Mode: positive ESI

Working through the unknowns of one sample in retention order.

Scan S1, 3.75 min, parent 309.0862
309.0865 100 C17H13N2O4+ precursor
282.0949 5
281.0918 48 C16H13N2O3+ (loss of CO)
264.0846 10
263.0814 100 C16H11N2O2+ (loss of CH2O2)
206.0838 6
Identity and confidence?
[M+H]+ of C17H12N2O4, probably Flazin, O=C(O)c1cc2c([nH]c3ccccc32)c(-c2ccc(CO)o2)n1. Estimated probability 0.76.
Structure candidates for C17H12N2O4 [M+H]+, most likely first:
Flazin, O=C(O)c1cc2c([nH]c3ccccc32)c(-c2ccc(CO)o2)n1 (76%)
not listed (24%)

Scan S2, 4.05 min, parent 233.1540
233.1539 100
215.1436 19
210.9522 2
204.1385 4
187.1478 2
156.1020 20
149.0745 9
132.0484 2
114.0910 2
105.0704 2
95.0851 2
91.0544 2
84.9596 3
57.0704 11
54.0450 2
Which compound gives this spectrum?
Tentative composition C15H21O2+.

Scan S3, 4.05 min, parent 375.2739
303.2319 20 C20H31O2+ (loss of H8O4)
219.1747 100
159.1162 13 C12H15+
157.0610 75
147.1169 20 C11H15+
145.1017 17 C11H13+
135.1174 16 C10H15+
133.1014 17 C10H13+
123.1169 25 C9H15+
121.1012 34 C9H13+
119.0857 19 C9H11+
111.0805 19 C7H11O+
109.1013 31 C8H13+
109.0648 41 C7H9O+
107.0852 31 C8H11+
105.0699 21 C8H9+
95.0857 37 C7H11+
95.0492 20 C6H7O+
93.0700 29 C7H9+
88.0758 35
81.0701 41 C6H9+
69.0703 16 C5H9+
Which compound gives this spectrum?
Tentative composition C20H39O6+. This ion alone may not settle the call. Estimated probability 0.75.

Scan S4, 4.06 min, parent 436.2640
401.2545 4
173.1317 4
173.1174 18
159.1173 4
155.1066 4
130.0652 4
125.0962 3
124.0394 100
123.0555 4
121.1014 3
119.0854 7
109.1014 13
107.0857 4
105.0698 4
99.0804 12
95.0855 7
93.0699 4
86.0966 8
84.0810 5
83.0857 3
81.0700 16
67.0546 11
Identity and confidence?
By mass alone: 124.0394 C6H6NO2+, 119.0854 C9H11+, 109.1014 C8H13+, 95.0855 C7H11+, 86.0966 C5H12N+, 81.0700 C6H9+, 67.0546 C5H7+. Formula: undetermined. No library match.

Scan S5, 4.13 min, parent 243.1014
243.1024 7 C15H15O3+ precursor
216.0483 100
202.0325 16
149.0598 3
133.0649 83 C9H9O+ (loss of C6H6O2)
123.0443 87 C7H7O2+ (loss of C8H8O)
107.0493 51 C7H7O+ (loss of C8H8O2)
105.0701 9 C8H9+ (loss of C7H6O3)
Which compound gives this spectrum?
Composition C15H15O3+; not identified further. Likely class: Isoflavonoids. Estimated probability 1.00.

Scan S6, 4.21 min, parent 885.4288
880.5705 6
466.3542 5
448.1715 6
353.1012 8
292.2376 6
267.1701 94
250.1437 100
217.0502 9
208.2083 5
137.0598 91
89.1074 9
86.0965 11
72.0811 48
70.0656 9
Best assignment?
By mass alone: 89.1074 C4H13N2+, 86.0965 C5H12N+, 72.0811 C4H10N+, 70.0656 C4H8N+. Formula: undetermined. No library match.

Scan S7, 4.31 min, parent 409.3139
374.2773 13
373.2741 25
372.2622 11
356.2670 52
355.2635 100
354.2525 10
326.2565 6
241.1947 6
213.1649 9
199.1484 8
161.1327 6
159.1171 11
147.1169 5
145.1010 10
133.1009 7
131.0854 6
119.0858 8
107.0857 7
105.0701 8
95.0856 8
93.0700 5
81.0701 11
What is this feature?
Composition C24H42NO4+; not identified further. Likely class: Steroids and steroid derivatives. The selected precursor is its M+1 isotope peak. Estimated probability 0.98.

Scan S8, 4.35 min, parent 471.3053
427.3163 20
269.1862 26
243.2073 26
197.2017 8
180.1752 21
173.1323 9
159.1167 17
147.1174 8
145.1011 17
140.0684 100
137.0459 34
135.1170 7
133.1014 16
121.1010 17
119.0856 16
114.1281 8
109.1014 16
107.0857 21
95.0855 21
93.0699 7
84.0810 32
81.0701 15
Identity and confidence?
Mass differences fit CO2 to 427.3163. By mass alone: 173.1323 C13H17+, 159.1167 C12H15+, 147.1174 C11H15+, 145.1011 C11H13+, 135.1170 C10H15+, 133.1014 C10H13+, 121.1010 C9H13+, 119.0856 C9H11+, 114.1281 C7H16N+, 109.1014 C8H13+, 107.0857 C8H11+, 95.0855 C7H11+, 93.0699 C7H9+, 84.0810 C5H10N+, 81.0701 C6H9+. Formula: undetermined. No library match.

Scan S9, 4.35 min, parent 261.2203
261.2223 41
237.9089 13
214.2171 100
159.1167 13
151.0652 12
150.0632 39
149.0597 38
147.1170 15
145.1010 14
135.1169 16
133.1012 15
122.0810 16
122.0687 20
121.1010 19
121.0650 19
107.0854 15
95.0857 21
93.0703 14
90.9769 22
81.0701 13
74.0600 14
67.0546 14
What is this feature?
Composition C18H29O+; not identified further. May be an in-source fragment.

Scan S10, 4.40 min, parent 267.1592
249.1849 100
249.1484 36 C15H21O3+ (loss of H2O)
231.1747 23
213.1637 23
198.0442 19
151.1120 39 C10H15O+ (loss of C5H8O3)
147.1170 20 C11H15+ (loss of C4H8O4)
137.0964 48 C9H13O+ (loss of C6H10O3)
135.1167 32 C10H15+ (loss of C5H8O4)
133.1012 36 C10H13+ (loss of C5H10O4)
123.0440 76 C7H7O2+ (loss of C8H16O2)
121.1013 76 C9H13+ (loss of C6H10O4)
119.0855 27 C9H11+ (loss of C6H12O4)
109.1011 22 C8H13+ (loss of C7H10O4)
107.0856 30 C8H11+ (loss of C7H12O4)
95.0855 28 C7H11+ (loss of C8H12O4)
93.0699 38 C7H9+ (loss of C8H14O4)
91.0542 18 C7H7+ (loss of C8H16O4)
83.0857 28 C6H11+ (loss of C9H12O4)
81.0701 30 C6H9+ (loss of C9H14O4)
79.0545 19 C6H7+ (loss of C9H16O4)
67.0547 22 C5H7+
Which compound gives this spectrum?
Likely formula C15H22O4 ([M+H]+, ion C15H23O4+). Estimated probability 0.93.
Structure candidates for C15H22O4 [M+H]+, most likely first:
O=C(O)CCCCCCCCc1ccc(O)c(O)c1 (22%)
O=C(O)CCCCCCCCc1cc(O)cc(O)c1 (in silico) (3%)
not listed (75%)

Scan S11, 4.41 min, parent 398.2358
381.3153 37
380.2468 51
379.2473 67
363.1991 28 C21H31O3S+ (loss of H2O + NH3)
357.1374 23
339.1269 31
321.1889 100 C19H29O2S+ (loss of C2H7NO2)
318.2143 34
213.1645 22 C16H21+ (loss of C5H15NO4S)
164.0786 25
163.0754 22 C10H11O2+
149.0602 31 C9H9O2+
137.0600 82 C8H9O2+
121.1014 21 C9H13+
119.0858 24 C9H11+
109.1016 23 C8H13+
107.0858 65 C8H11+
105.0701 28 C8H9+
95.0856 63 C7H11+
93.0696 37 C7H9+
81.0703 76 C6H9+
67.0546 30 C5H7+
Which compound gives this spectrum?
Tentative composition C21H36NO4S+. Estimated probability 0.68.

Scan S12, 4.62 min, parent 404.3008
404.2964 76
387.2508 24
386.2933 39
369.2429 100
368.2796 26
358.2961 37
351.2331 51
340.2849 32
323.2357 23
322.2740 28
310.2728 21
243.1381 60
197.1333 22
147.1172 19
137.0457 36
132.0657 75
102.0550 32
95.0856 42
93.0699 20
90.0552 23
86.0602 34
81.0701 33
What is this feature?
Mass differences fit 2 H2O to 368.2796, CH2O2 to 358.2961, CH2O2 + H2O to 340.2849. By mass alone: 147.1172 C11H15+, 132.0657 C5H10NO3+, 102.0550 C4H8NO2+, 95.0856 C7H11+, 93.0699 C7H9+, 90.0552 C3H8NO2+, 86.0602 C4H8NO+, 81.0701 C6H9+. Formula: undetermined. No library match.

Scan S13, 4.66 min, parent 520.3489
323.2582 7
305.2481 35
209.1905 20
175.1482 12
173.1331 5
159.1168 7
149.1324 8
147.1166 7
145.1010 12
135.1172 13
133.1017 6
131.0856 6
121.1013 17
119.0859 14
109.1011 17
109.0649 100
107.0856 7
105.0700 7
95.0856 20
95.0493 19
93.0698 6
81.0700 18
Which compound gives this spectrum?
Tentative formulas, best first: C26H50NO9+, score 0.55. If C26H50NO9+: peaks explained: 323.2582 C20H35O3+, 209.1905 C14H25O+, 175.1482 C13H19+, 173.1331 C13H17+, 159.1168 C12H15+, 149.1324 C11H17+, 147.1166 C11H15+, 145.1010 C11H13+, 135.1172 C10H15+, 133.1017 C10H13+, 131.0856 C10H11+, 121.1013 C9H13+, 119.0859 C9H11+, 109.1011 C8H13+, 109.0649 C7H9O+, 107.0856 C8H11+, 105.0700 C8H9+, 95.0856 C7H11+, 95.0493 C6H7O+, 93.0698 C7H9+, 81.0700 C6H9+. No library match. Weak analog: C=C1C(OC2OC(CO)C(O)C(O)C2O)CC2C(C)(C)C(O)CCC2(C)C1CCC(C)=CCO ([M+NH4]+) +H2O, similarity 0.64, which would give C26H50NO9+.

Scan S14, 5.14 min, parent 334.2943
281.2469 89 C18H33O2+ (loss of 2 H2O + NH3)
281.2110 64
263.2376 73 C18H31O+ (loss of H9NO3)
249.1847 53
245.2264 44 C18H29+ (loss of H11NO4)
165.1278 33 C11H17O+ (loss of C7H23NO3)
161.1328 31 C12H17+ (loss of C6H23NO4)
149.1326 30 C11H17+ (loss of C7H23NO4)
135.1171 50 C10H15+ (loss of C8H25NO4)
133.1012 30 C10H13+
121.1018 62 C9H13+
111.1169 62 C8H15+
109.1013 51 C8H13+
107.0857 27 C8H11+
97.1013 100 C7H13+
95.0855 65 C7H11+
83.0858 69 C6H11+
81.0700 59 C6H9+
69.0702 72 C5H9+
67.0547 18 C5H7+
57.0705 31 C4H9+
55.0548 17 C4H7+
Which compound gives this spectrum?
Likely 9,10-Dihydroxystearic acid, CCCCCCCCC(O)C(O)CCCCCCCC(=O)O or a close isomer (C18H36O4, [M+NH4]+). Likely class: Fatty Acyls. Estimated probability 0.87.
Structure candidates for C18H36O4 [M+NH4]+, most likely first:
9,10-Dihydroxystearic acid, CCCCCCCCC(O)C(O)CCCCCCCC(=O)O (47%)
9,18-dihydroxyoctadecanoic acid, O=C(O)CCCCCCCC(O)CCCCCCCCCO (5%)
10,11-dihydroxy stearic acid, CCCCCCCC(O)C(O)CCCCCCCCC(=O)O (4%)
10,18-dihydroxyoctadecanoic acid, O=C(O)CCCCCCCCC(O)CCCCCCCCO (4%)
8,10-dihydroxyoctadecanoic acid, CCCCCCCCC(O)CC(O)CCCCCCC(=O)O (3%)
not listed (37%)

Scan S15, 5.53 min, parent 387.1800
228.0479 14
121.0649 12 C8H9O+
119.0493 6 C8H7O+
105.0700 100 C8H9+
93.0702 8 C7H9+
91.0543 7 C7H7+
79.0546 6 C6H7+
62.0605 17
Annotation?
[M+H]+ of C22H26O6; best candidate, uncertain: Cc1ccc(C2OC3COC(c4ccc(C)cc4)OC3C(C(O)CO)O2)cc1. Estimated probability 0.59.
Structure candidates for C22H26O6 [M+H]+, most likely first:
Cc1ccc(C2OC3COC(c4ccc(C)cc4)OC3C(C(O)CO)O2)cc1 (59%)
Cc1ccccc1C1OC2COC(c3ccccc3C)OC2C(C(O)CO)O1 (3%)
not listed (38%)

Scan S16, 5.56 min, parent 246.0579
246.0583 66 C13H12NO2S+ precursor
232.0374 5
231.0352 100 C12H9NO2S+•
191.9035 3
Annotation?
Tentative composition C13H12NO2S+. Estimated probability 0.52.

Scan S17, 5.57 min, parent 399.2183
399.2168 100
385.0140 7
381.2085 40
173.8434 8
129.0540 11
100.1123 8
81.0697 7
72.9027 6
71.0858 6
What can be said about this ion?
Mass differences fit H2O to 381.2085. Tentative formulas, best first: C22H28FN4O2+, score 0.88. If right, neutral C22H27FN4O2, [M+H]+. If C22H28FN4O2+: fragments: 381.2085 C22H26FN4O+, 100.1123 C6H14N+, 81.0697 C6H9+, 71.0858 C5H11+. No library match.

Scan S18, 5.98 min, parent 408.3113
373.2740 23 C24H37O3+ (loss of H2O + NH3)
356.2672 7
355.2628 100 C24H35O2+ (loss of 2 H2O + NH3)
337.2529 42 C24H33O+ (loss of H9NO3)
319.2432 6 C24H31+ (loss of H11NO4)
247.0576 6
243.2114 9 C18H27+ (loss of C6H15NO4)
211.1483 5 C16H19+ (loss of C8H23NO4)
130.0854 5
119.0859 7 C9H11+
109.1015 8 C8H13+
109.0281 7 C6H5O2+
107.0856 8 C8H11+
98.9838 7
95.0857 11 C7H11+
90.9767 27
81.0700 5 C6H9+
80.9480 9
67.0545 5 C5H7+
Best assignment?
[M+NH4]+ of C24H38O4; best candidate, uncertain: 3a,7k-chenodeoxy-cholic-acid, CC(CCC(=O)O)C1CCC2C3C(=O)CC4CC(O)CCC4(C)C3CCC12C. Likely class: Steroids and steroid derivatives. Estimated probability 0.55.
Structure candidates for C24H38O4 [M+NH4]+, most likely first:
3a,7k-chenodeoxy-cholic-acid, CC(CCC(=O)O)C1CCC2C3C(=O)CC4CC(O)CCC4(C)C3CCC12C (55%)
12alpha-hydroxy-3-oxo-5beta-cholan-24-oate, CC(CCC(=O)O)C1CCC2C3CCC4CC(=O)CCC4(C)C3CC(O)C12C (17%)
CC(CCC(=O)O)C1CCC2C3CC(=O)C4CC(O)CCC4(C)C3CCC12C (5%)
not listed (23%)

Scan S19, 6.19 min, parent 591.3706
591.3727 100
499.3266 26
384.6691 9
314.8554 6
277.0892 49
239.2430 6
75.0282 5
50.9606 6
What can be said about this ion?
Tentative formulas, best first: C34H55O6S+, score 0.21. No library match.

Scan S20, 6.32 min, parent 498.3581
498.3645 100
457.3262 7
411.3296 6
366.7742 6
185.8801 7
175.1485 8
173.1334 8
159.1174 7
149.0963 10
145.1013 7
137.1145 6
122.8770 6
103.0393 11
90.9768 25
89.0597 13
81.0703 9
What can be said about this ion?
By mass alone: 173.1334 C13H17+, 159.1174 C12H15+, 149.0963 C10H13O+, 145.1013 C11H13+, 103.0393 C4H7O3+, 89.0597 C4H9O2+, 81.0703 C6H9+. Formula: undetermined. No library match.

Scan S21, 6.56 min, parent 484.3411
484.3436 100 C30H46NO4+ precursor
373.3697 2
336.8321 2
280.1547 3 C15H22NO4+
224.0921 45 C11H14NO4+
180.0654 12 C9H10NO3+
89.0598 4
Which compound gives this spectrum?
Tentative composition C30H46NO4+. Estimated probability 0.51.

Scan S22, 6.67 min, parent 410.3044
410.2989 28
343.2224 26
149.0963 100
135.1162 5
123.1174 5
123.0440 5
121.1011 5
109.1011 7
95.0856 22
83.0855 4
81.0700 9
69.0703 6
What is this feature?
Tentative formulas, best first: C27H40NO2+, score 0.76. If C27H40NO2+: fragment formulas: 149.0963 C10H13O+, 135.1162 C10H15+, 123.1174 C9H15+, 123.0440 C7H7O2+, 121.1011 C9H13+, 109.1011 C8H13+, 95.0856 C7H11+, 83.0855 C6H11+, 81.0700 C6H9+, 69.0703 C5H9+. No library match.
